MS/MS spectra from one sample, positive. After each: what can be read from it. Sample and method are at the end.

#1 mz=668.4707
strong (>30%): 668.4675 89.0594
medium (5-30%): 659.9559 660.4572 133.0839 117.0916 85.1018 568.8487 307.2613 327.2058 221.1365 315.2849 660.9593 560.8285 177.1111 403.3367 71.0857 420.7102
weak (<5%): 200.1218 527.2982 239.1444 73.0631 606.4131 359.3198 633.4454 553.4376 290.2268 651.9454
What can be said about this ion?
Fragments with one fitting formula: 117.0916 C6H13O2+, 89.0594 C4H9O2+, 85.1018 C6H13+, 71.0857 C5H11+. Formula: undetermined. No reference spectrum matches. Retention 3.1 min.

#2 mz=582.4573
strong (>30%): 283.2631 [C18H35O2+] 89.0596 [C4H9O2+]
medium (5-30%): 90.0620 284.2664 71.0844 [C5H11+] 118.0933
weak (<5%): 177.1118 [C8H17O4+] 565.4217 133.0872 219.1187 298.3463 375.0000 175.1007 432.3877 173.1304
Which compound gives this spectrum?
Tentatively CCCCCCCCCCCCCCCC(=O)OCCOCCOCCOCCOCCOCCOCCO or a related isomer (C30H60O9, [M+NH4]+). Retention 3.1 min.
Possible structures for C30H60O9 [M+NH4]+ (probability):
- CCCCCCCCCCCCCCCC(=O)OCCOCCOCCOCCOCCOCCOCCO (0.61)
- not listed (0.39)

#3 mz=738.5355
strong (>30%): 307.2630 [C20H35O2+]
medium (5-30%): 133.0855 [C6H13O3+] 89.0594 [C4H9O2+] 177.1086 308.2669
weak (<5%): 385.3441 [C27H45O+] 721.5074 [C38H73O12+ loss of NH3] 95.0841 289.2536 175.0931 85.1022 427.2956 323.2160 252.1936 686.4665 395.3101 635.3846 319.2643 702.5663 117.0910 233.1726 593.4557 81.0675 720.3733 238.1653 425.3076 333.2775 227.0788
Annotation?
Tentatively CCCCCC=CCC=CCCCCCCCC(=O)OCCOCCOCCOCCOCCOCCOCCOCCOCCOCCO or a related isomer (C38H72O12, [M+NH4]+). Retention 3.2 min.
Possible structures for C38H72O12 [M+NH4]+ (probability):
- CCCCCC=CCC=CCCCCCCCC(=O)OCCOCCOCCOCCOCCOCCOCCOCCOCCOCCO (0.70)
- not listed (0.30)

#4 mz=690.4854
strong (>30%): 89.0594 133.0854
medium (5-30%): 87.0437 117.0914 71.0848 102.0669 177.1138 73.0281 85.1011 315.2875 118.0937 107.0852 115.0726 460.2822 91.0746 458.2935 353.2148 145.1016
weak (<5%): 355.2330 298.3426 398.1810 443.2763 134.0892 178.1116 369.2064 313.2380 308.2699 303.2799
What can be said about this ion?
Fragments with one fitting formula: 145.1016 C11H13+, 117.0914 C6H13O2+, 107.0852 C8H11+, 91.0746 C4H11O2+, 89.0594 C4H9O2+, 87.0437 C4H7O2+, 85.1011 C6H13+, 73.0281 C3H5O2+, 71.0848 C5H11+. Ranked ion formulas (unconfirmed): C36H68NO11+, score 0.26. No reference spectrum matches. Retention 3.2 min.

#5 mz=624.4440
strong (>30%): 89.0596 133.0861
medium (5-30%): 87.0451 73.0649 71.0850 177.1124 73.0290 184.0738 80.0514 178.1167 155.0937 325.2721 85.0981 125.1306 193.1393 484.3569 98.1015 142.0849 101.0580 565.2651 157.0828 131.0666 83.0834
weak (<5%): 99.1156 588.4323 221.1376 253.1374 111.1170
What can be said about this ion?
Fragments with one fitting formula: 133.0861 C6H13O3+, 89.0596 C4H9O2+, 73.0290 C3H5O2+, 71.0850 C5H11+. Formula: undetermined. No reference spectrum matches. Retention 3.2 min.

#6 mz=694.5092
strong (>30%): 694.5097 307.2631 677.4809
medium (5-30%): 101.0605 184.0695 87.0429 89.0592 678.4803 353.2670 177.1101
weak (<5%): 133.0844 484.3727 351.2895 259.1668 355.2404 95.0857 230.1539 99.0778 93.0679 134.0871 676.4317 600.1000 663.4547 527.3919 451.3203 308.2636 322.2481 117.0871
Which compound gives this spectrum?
Fragments with one fitting formula: 101.0605 C5H9O2+, 95.0857 C7H11+, 89.0592 C4H9O2+. Formula: undetermined. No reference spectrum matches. Retention 3.2 min.

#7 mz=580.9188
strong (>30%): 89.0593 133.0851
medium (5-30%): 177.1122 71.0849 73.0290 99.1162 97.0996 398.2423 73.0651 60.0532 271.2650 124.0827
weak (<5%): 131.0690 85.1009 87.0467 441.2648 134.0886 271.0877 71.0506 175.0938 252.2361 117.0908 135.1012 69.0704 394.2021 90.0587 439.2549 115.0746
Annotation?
Fragments with one fitting formula: 99.1162 C7H15+, 89.0593 C4H9O2+, 73.0651 C4H9O+, 73.0290 C3H5O2+, 71.0849 C5H11+. Formula: undetermined. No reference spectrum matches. Retention 3.2 min.

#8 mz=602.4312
strong (>30%): 89.0601 133.0851 85.1016 [C6H13+] 71.0862 [C5H11+]
medium (5-30%): 73.0277 [C3H5O2+] 115.0748 [C6H11O2+] 177.1109 90.0623 80.0530 73.0650 [C4H9O+] 117.0903 [C6H13O2+] 91.0526 131.0704 [C6H11O3+] 87.0432 [C4H7O2+] 83.0853 [C6H11+] 221.1387 325.1373 149.0587 [C9H9O2+] 593.9246 177.8443 309.1844 [C21H25O2+] 440.2987 [C24H42NO6+] 303.2298 [C20H31O2+] 178.1135 134.0887 390.3411 308.2560 [C19H34NO2+] 567.4263
What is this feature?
Tentative composition C32H60NO9+. Retention 3.3 min.

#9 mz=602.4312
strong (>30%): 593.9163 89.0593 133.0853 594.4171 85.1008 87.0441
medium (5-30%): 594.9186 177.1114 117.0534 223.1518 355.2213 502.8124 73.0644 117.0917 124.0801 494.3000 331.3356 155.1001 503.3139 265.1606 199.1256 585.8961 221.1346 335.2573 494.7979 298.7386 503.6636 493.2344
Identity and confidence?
Tentative composition C32H60NO9+. Retention 3.3 min.

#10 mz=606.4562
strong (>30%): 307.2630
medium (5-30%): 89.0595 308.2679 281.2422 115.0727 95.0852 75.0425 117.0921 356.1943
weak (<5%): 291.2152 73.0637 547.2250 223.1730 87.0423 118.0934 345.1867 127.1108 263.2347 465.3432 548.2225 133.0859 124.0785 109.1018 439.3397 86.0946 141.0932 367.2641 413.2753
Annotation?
Fragments with one fitting formula: 95.0852 C7H11+, 89.0595 C4H9O2+. Formula: undetermined. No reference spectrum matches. Retention 3.3 min.

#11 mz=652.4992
strong (>30%): 309.2785 [C20H37O2+]
medium (5-30%): 184.0730 [C9H12O4+•] 89.0591 133.0855 308.2694 310.2805 87.0436 [C4H7O2+]
weak (<5%): 307.2620 [C20H35O2+] 73.0644 652.4917 [precursor] 409.3726 70.0647 335.2950 635.4719 441.3535 81.0700 111.1183 186.0795 88.0468 177.1130 145.0838 353.2987 226.1784 71.0489 353.6514 95.0851 383.2762 233.1704
Best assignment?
Tentatively CCCCCCCCC=CCCCCCCCC(=O)OCCOCCOCCOCCOCCOCCOCCOCCO or a related isomer (C34H66O10, [M+NH4]+). Retention 3.3 min.
Possible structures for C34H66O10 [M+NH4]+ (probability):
- CCCCCCCCC=CCCCCCCCC(=O)OCCOCCOCCOCCOCCOCCOCCOCCO (0.55)
- not listed (0.45)

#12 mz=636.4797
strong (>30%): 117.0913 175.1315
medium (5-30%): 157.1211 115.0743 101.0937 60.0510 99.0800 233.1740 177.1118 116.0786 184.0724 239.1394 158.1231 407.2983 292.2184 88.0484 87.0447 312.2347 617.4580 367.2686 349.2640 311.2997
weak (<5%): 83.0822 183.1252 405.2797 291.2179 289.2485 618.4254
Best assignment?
Fragments with one fitting formula: 117.0913 C6H13O2+, 87.0447 C4H7O2+. Formula: undetermined. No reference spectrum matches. Retention 3.3 min.

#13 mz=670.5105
strong (>30%): 283.2628 [C18H35O2+]
medium (5-30%): 89.0586 [C4H9O2+] 199.1307
weak (<5%): 555.3826 133.0849 670.5028 [precursor] 284.2628 653.4869 371.3131 129.0541 200.1276 215.1766 73.0294 175.0968 415.3440 135.0962 281.2449 363.3065
What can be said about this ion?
Tentatively CCCCCCCCCCCCCCCC(=O)OCCOCCOCCOCCOCCOCCOCCOCCOCCO or a related isomer (C34H68O11, [M+NH4]+). Retention 3.3 min.
Possible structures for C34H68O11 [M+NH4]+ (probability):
- CCCCCCCCCCCCCCCC(=O)OCCOCCOCCOCCOCCOCCOCCOCCOCCO (0.69)
- not listed (0.31)

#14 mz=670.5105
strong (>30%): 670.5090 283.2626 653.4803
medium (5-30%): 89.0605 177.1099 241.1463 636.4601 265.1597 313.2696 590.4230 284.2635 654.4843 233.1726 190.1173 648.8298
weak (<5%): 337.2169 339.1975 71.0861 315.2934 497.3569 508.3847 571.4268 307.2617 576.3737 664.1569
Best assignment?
Neutral losses: NH3 to 653.4803. Fragments with one fitting formula: 89.0605 C4H9O2+. Formula: undetermined. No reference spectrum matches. Retention 3.3 min.

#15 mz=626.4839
strong (>30%): 283.2619 [C18H35O2+] 626.4861 [precursor]
medium (5-30%): 609.4553 [C32H65O10+ loss of NH3] 284.2659 133.0841 610.4569 177.1107 545.4025 [C30H57O8+ loss of C2H11NO2]
weak (<5%): 89.0580 554.4244 [C28H60NO9+ loss of C4H8O] 545.4418 87.0804 301.2696 81.0699 572.4437 344.1900 610.8415 131.0679 443.2823 531.4075 318.8232 441.3262 367.2659 500.3680 574.3749
Which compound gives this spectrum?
Tentatively CCCCCCCCCCCCCCCC(=O)OCCOCCOCCOCCOCCOCCOCCOCCO or a related isomer (C32H64O10, [M+NH4]+). Retention 3.4 min.
Possible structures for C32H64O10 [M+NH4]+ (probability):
- CCCCCCCCCCCCCCCC(=O)OCCOCCOCCOCCOCCOCCOCCOCCO (0.67)
- not listed (0.33)

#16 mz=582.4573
strong (>30%): 283.2630 [C18H35O2+]
medium (5-30%): 284.2648 89.0595 [C4H9O2+] 86.1023 71.0855 [C5H11+]
weak (<5%): 283.2140 133.0847 [C6H13O3+] 233.1485 413.2833 565.3900 185.1160 257.2477 212.1161 203.1766 285.1793 529.3903 491.8391 111.1157 97.1018 564.0640 269.1858 341.3030 343.2562 199.1324
Which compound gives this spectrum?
Likely CCCCCCCCCCCCCCCC(=O)OCCOCCOCCOCCOCCOCCOCCO or a close isomer (C30H60O9, [M+NH4]+). Retention 3.4 min.
Possible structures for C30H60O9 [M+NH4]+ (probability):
- CCCCCCCCCCCCCCCC(=O)OCCOCCOCCOCCOCCOCCOCCO (0.72)
- not listed (0.28)

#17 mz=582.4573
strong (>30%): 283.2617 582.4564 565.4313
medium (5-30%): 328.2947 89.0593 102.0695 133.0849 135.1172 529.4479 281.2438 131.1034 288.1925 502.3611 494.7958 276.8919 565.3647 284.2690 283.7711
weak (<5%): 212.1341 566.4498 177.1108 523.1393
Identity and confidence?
Fragments with one fitting formula: 135.1172 C10H15+, 89.0593 C4H9O2+. Formula: undetermined. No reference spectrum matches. Retention 3.4 min.

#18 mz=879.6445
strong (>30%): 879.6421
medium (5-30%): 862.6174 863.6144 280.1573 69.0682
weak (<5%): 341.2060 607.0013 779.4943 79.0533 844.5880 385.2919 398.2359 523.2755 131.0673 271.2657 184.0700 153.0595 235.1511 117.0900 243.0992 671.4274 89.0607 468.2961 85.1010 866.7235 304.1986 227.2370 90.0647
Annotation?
Fragments with one fitting formula: 89.0607 C4H9O2+, 85.1010 C6H13+. Formula: undetermined. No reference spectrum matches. Retention 3.4 min.

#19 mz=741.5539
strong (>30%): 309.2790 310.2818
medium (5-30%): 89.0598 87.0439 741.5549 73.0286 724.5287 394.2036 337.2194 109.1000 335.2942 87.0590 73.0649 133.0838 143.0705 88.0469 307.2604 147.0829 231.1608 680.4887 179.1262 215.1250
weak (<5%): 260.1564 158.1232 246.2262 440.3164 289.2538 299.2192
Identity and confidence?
Fragments with one fitting formula: 143.0705 C7H11O3+, 89.0598 C4H9O2+, 87.0439 C4H7O2+, 73.0286 C3H5O2+. Ranked ion formulas (unconfirmed): C41H74N4NaO6+, score 0.10. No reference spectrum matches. Retention 3.5 min.

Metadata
Instrument: 6560 Q-TOF LC/MS
Study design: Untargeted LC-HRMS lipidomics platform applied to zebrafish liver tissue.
Run type: pooled QC
Data set: Lipidomics of zebrafish liver tissues
Accession: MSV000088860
